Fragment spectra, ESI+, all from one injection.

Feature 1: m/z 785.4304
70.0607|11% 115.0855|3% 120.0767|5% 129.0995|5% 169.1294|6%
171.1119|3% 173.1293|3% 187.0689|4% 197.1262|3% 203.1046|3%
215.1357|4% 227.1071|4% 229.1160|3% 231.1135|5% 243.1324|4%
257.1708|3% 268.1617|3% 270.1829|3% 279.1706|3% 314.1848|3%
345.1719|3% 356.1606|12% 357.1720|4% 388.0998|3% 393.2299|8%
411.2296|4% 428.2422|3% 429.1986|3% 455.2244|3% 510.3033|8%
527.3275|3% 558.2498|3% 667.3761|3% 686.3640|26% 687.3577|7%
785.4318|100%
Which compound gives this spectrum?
Fragments with one fitting formula: 115.0855 C5H11N2O+. No confident formula. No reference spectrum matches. Retention time: 256 s.

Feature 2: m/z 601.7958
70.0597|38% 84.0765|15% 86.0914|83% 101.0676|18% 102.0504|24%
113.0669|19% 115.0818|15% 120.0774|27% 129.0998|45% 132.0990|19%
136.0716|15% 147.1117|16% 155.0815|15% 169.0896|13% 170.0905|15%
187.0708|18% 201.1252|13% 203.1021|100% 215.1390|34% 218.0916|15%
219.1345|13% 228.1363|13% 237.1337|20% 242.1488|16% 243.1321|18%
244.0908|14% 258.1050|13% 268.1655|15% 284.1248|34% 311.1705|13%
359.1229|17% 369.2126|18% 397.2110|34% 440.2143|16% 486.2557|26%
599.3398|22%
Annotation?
Fragments with one fitting formula: 155.0815 C7H11N2O2+, 147.1117 C6H15N2O2+. No confident formula. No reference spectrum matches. Retention time: 218 s.

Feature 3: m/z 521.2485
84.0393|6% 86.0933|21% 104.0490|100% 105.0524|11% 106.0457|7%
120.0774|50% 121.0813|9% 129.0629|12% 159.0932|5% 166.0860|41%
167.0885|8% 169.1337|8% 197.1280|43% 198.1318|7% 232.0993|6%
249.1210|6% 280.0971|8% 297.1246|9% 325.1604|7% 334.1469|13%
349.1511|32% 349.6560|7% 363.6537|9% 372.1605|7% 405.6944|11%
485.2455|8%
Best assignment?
Fragments with one fitting formula: 169.1337 C9H17N2O+, 104.0490 C7H6N+. No confident formula. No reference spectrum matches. Retention time: 291 s.

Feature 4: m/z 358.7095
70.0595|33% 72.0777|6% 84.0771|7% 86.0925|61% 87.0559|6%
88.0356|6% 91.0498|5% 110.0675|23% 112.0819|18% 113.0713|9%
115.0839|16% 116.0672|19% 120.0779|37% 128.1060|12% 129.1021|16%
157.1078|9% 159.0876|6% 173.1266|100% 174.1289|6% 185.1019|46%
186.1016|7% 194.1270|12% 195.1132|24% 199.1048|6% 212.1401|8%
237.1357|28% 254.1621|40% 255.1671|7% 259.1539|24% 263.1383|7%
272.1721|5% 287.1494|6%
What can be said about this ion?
Fragments with one fitting formula: 157.1078 C6H13N4O+, 113.0713 C5H9N2O+, 87.0559 C3H7N2O+. No confident formula. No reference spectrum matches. Retention time: 236 s.

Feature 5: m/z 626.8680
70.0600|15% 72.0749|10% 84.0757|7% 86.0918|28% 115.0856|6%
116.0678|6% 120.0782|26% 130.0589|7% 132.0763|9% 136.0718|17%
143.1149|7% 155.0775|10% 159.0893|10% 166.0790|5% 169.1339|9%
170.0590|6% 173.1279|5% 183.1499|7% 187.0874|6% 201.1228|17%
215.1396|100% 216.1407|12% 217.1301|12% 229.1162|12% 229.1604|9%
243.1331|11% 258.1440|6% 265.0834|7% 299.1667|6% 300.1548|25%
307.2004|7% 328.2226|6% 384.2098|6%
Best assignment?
Fragments with one fitting formula: 169.1339 C9H17N2O+, 115.0856 C5H11N2O+. No confident formula. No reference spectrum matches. Retention time: 272 s.

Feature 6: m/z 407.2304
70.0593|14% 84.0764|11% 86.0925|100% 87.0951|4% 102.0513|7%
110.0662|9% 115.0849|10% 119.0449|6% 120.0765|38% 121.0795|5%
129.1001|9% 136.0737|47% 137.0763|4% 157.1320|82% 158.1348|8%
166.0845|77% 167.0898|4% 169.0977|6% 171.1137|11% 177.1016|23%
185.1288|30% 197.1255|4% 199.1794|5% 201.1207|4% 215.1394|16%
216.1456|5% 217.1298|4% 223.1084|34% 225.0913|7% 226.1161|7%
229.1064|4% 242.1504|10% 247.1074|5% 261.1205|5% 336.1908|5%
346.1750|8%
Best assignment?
Ion C20H31N4O5+, likely [M+H]+ of C20H30N4O5; structure open. Retention time: 235 s.
Annotated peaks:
- m/z 119.0449 C3H7N2O3+
- m/z 166.0845 C7H10N4O+•
- m/z 169.0977 C8H13N2O2+
- m/z 177.1016 C10H13N2O+
- m/z 185.1288 C9H17N2O2+
- m/z 199.1794 C11H23N2O+
- m/z 217.1298 C8H17N4O3+
- m/z 223.1084 C11H15N2O3+
- m/z 229.1064 C11H17O5+
- m/z 242.1504 C11H20N3O3+
- m/z 247.1074 C13H15N2O3+
- m/z 336.1908 C17H26N3O4+ (C3H5NO lost)
- m/z 346.1750 C18H24N3O4+ (C2H7NO lost)

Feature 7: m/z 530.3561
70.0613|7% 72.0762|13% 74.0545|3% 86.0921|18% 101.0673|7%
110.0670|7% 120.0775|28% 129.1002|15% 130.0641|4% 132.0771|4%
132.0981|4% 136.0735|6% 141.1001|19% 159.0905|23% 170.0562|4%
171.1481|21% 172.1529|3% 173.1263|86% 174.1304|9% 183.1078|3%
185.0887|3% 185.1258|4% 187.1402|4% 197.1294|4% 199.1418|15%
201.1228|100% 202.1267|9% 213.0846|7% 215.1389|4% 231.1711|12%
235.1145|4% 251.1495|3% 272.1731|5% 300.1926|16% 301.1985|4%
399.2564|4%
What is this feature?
Tentative composition C25H48N5O7+. Retention time: 246 s.
Annotated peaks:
- m/z 130.0641 C9H8N+
- m/z 159.0905 C10H11N2+
- m/z 170.0562 C6H8N3O3+
- m/z 171.1481 C9H19N2O+
- m/z 201.1228 C9H17N2O3+
- m/z 231.1711 C11H23N2O3+

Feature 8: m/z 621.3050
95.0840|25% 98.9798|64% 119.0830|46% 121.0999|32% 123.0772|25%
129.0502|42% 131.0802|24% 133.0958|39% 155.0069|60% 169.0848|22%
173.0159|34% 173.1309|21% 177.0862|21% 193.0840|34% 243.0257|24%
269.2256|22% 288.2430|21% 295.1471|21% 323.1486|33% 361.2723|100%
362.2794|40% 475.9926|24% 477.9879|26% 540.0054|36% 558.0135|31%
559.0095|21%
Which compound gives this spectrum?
Tentative composition C34H46NaO9+. Retention time: 443 s.

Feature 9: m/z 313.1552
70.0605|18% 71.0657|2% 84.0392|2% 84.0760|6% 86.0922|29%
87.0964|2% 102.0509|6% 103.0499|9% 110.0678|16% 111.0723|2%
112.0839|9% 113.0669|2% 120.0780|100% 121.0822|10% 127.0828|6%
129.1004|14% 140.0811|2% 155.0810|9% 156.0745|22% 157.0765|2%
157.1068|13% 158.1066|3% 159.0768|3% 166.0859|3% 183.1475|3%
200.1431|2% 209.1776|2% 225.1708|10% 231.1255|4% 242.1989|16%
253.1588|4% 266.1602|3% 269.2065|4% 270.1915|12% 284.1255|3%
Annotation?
[M+H]+ of C18H20N2O3; a weak lead is Phe-Phe, NC(Cc1ccccc1)C(=O)NC(Cc1ccccc1)C(=O)O or something close to it. Much of the strong signal is not assigned to this ion. Retention time: 228 s.

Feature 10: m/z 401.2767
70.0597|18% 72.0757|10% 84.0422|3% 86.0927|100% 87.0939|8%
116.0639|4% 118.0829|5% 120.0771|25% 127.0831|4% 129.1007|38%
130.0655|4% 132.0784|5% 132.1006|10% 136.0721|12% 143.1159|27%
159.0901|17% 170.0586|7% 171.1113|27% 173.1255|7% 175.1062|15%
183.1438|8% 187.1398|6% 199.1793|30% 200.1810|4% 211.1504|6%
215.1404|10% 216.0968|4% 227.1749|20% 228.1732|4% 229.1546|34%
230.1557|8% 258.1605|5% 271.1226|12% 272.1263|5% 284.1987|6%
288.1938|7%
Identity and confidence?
Tentative composition C19H37N4O5+. Retention time: 232 s.

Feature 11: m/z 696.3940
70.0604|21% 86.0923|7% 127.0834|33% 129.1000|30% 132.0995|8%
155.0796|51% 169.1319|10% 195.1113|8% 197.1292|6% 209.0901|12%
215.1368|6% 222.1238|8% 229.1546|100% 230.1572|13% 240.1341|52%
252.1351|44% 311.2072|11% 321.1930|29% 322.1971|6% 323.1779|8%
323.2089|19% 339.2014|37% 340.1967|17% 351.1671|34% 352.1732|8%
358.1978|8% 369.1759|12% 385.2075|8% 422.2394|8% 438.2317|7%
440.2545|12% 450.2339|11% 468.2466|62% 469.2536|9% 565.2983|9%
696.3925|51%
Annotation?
Ion C32H54N7O10+, likely [M+H]+ of C32H53N7O10; structure open. Retention time: 219 s.
Annotated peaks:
- m/z 155.0796 C5H9N5O+•
- m/z 197.1292 C10H17N2O2+
- m/z 222.1238 C11H16N3O2+
- m/z 229.1546 C11H21N2O3+
- m/z 240.1341 C11H18N3O3+
- m/z 323.1779 C25H23+
- m/z 440.2545 C25H34N3O4+
- m/z 469.2536 C23H37N2O8+
- m/z 696.3925 C32H54N7O10+ precursor

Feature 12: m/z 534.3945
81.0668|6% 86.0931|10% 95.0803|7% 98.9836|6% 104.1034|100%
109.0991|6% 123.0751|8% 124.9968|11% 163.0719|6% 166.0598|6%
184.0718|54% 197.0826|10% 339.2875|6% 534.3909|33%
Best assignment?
Tentative composition C28H57NO6P+. This ion alone may not settle the call. Much of the strong signal is not assigned to this ion. Retention time: 501 s.

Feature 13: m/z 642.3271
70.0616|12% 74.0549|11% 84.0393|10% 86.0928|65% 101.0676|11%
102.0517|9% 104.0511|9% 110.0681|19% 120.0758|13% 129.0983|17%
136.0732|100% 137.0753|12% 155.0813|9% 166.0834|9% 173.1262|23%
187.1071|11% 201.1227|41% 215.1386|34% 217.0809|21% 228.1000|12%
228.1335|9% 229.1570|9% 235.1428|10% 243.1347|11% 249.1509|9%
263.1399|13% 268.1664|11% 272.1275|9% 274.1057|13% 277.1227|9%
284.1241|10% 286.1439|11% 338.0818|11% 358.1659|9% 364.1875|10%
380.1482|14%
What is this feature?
Fragments with one fitting formula: 155.0813 C7H11N2O2+. No confident formula. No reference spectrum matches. Retention time: 232 s.

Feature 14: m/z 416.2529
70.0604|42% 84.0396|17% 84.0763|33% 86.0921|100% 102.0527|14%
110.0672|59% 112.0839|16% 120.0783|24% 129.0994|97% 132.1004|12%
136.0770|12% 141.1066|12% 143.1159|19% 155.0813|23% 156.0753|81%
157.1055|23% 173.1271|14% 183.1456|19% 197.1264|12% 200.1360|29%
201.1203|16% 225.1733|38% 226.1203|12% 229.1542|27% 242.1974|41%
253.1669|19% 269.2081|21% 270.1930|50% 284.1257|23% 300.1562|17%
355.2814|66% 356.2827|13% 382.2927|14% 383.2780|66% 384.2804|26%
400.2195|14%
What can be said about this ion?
Neutral losses: C6H10O4 to 270.1930. Fragments with one fitting formula: 155.0813 C7H11N2O2+. No confident formula. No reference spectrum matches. Retention time: 225 s.

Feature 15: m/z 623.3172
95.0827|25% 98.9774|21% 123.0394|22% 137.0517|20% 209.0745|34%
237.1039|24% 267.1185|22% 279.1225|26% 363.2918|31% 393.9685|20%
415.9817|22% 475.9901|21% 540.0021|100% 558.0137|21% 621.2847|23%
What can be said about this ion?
Tentative composition C27H53NaO12P+. This ion alone may not settle the call. Retention time: 460 s.

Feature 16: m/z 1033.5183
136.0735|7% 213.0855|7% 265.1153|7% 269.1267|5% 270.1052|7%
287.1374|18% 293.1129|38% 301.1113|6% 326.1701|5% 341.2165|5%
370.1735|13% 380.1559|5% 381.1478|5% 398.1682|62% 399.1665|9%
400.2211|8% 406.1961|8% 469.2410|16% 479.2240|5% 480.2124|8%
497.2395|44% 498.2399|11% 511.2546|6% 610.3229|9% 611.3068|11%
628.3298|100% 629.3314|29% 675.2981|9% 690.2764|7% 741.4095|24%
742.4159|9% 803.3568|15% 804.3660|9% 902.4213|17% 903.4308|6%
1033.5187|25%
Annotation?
Tentative composition C47H73N10O16+. Retention time: 264 s.
Annotated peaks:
- m/z 265.1153 C9H13N8O2+
- m/z 690.2764 C34H44NO14+
- m/z 804.3660 C38H54N5O14+
- m/z 902.4213 C41H60N9O14+
- m/z 1033.5187 C47H73N10O16+ precursor

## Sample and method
Organism or sample type: Homo sapiens
Mass spectrometer: maXis
Method: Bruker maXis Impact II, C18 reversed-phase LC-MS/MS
Material: sputum
Clinical group: cystic fibrosis
Extract: ethyl acetate and methanol
Title: Longitudinal CF Sputum Samples
